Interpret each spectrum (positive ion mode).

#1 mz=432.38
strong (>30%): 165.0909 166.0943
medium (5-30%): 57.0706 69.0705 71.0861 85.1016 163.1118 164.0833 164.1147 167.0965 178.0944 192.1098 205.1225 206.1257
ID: Small ions: 163.1118 C11H15O+, 85.1016 C6H13+, 71.0861 C5H11+, 69.0705 C5H9+, 57.0706 C4H9+. Observed at 576 s.

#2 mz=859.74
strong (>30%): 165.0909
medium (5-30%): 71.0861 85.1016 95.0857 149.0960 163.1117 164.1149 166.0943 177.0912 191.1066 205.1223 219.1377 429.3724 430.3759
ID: Small ions: 163.1117 C11H15O+, 149.0960 C10H13O+, 95.0857 C7H11+, 85.1016 C6H13+, 71.0861 C5H11+. Observed at 575 s.

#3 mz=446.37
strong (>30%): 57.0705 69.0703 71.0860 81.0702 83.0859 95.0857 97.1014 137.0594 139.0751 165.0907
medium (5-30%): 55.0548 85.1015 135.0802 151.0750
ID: Ion formula probably C29H49O3+. The selected precursor is its M+1 isotope peak. Confidence 0.73. Observed at 577 s.

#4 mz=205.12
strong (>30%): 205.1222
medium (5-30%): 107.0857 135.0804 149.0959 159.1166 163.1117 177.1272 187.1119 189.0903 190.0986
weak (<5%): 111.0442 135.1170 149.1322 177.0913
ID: Small ions: 163.1117 C11H15O+, 149.1322 C11H17+, 135.0804 C9H11O+, 111.0442 C6H7O2+, 107.0857 C8H11+. Observed at 575 s.

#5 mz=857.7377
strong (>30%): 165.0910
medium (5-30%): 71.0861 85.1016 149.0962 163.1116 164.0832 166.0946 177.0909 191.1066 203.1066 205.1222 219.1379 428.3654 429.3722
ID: Small ions: 149.0962 C10H13O+, 85.1016 C6H13+, 71.0861 C5H11+. Observed at 573 s.

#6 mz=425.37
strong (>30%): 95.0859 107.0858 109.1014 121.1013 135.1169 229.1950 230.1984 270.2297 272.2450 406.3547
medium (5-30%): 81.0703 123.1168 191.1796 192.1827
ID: Small ions: 123.1168 C9H15+, 109.1014 C8H13+, 107.0858 C8H11+, 95.0859 C7H11+, 81.0703 C6H9+. Observed at 573 s.

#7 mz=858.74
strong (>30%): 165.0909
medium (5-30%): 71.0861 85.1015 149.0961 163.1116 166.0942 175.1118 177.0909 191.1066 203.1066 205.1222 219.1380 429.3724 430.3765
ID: Small ions: 149.0961 C10H13O+, 85.1015 C6H13+, 71.0861 C5H11+. Observed at 574 s.

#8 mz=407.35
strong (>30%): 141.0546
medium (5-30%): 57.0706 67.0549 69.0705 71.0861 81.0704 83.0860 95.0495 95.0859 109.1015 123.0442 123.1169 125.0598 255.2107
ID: Small ions: 141.0546 C7H9O3+, 125.0598 C7H9O2+, 123.1169 C9H15+, 123.0442 C7H7O2+, 109.1015 C8H13+, 95.0859 C7H11+, 95.0495 C6H7O+, 83.0860 C6H11+, 81.0704 C6H9+, 71.0861 C5H11+, 69.0705 C5H9+, 67.0549 C5H7+, 57.0706 C4H9+. Observed at 576 s.

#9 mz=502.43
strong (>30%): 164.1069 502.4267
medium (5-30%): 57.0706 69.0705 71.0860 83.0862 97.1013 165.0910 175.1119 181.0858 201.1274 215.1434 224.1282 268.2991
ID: Small ions: 97.1013 C7H13+, 83.0862 C6H11+, 71.0860 C5H11+, 69.0705 C5H9+, 57.0706 C4H9+. Observed at 576 s.

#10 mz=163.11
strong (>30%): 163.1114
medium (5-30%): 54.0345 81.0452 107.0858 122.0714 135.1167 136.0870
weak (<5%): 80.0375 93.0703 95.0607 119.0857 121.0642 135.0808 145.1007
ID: Small ions: 145.1007 C11H13+, 136.0870 C7H10N3+, 122.0714 C6H8N3+, 119.0857 C9H11+, 107.0858 C8H11+, 95.0607 C5H7N2+, 93.0703 C7H9+. Observed at 575 s.

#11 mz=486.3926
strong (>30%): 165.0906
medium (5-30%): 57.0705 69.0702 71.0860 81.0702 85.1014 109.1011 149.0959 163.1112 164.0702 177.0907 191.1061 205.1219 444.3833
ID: Small ions: 109.1011 C8H13+, 85.1014 C6H13+, 81.0702 C6H9+, 71.0860 C5H11+, 69.0702 C5H9+, 57.0705 C4H9+. Observed at 577 s.

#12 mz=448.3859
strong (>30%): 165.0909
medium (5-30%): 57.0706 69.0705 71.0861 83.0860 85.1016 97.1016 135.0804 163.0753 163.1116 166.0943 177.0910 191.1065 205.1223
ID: Ion formula probably C29H51O3+. The selected precursor is its M+1 isotope peak. Confidence 0.57. Observed at 575 s.

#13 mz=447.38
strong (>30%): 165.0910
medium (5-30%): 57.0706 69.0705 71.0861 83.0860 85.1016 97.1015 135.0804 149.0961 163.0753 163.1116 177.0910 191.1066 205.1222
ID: Small ions: 149.0961 C10H13O+, 135.0804 C9H11O+, 97.1015 C7H13+, 85.1016 C6H13+, 83.0860 C6H11+, 71.0861 C5H11+, 69.0705 C5H9+, 57.0706 C4H9+. Observed at 574 s.

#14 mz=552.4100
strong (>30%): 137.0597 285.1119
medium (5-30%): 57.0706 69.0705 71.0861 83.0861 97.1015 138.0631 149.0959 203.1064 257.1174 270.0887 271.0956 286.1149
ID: Small ions: 97.1015 C7H13+, 83.0861 C6H11+, 71.0861 C5H11+, 69.0705 C5H9+, 57.0706 C4H9+. Observed at 573 s.

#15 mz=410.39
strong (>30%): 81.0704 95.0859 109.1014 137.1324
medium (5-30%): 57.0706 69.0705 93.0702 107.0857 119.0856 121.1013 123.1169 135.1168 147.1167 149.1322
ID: Small ions: 149.1322 C11H17+, 147.1167 C11H15+, 137.1324 C10H17+, 123.1169 C9H15+, 119.0856 C9H11+, 109.1014 C8H13+, 107.0857 C8H11+, 95.0859 C7H11+, 93.0702 C7H9+, 81.0704 C6H9+, 69.0705 C5H9+, 57.0706 C4H9+. Observed at 577 s.

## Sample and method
Organism: Euphorbiaceae
MS platform: Q-Exactive Plus
Preparation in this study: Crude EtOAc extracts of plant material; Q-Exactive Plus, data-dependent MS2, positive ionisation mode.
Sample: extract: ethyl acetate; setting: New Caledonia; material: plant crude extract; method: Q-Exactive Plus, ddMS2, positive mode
Data set: New Caledonian Euphorbiaceae part1
